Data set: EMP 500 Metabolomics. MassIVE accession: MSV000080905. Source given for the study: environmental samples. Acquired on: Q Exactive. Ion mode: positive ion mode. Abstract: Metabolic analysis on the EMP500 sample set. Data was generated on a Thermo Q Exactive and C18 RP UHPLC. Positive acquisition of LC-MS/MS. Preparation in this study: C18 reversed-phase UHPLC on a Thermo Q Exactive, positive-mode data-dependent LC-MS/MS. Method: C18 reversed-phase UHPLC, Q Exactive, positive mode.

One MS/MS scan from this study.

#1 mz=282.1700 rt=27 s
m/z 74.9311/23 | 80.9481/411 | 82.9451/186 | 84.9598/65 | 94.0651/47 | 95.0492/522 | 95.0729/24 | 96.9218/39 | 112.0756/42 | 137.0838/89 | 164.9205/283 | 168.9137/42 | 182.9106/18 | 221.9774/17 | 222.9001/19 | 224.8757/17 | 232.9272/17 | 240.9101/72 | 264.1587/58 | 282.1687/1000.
C15H24NO4+; most likely C15H23NO4 as [M+H]+. No structure assigned.
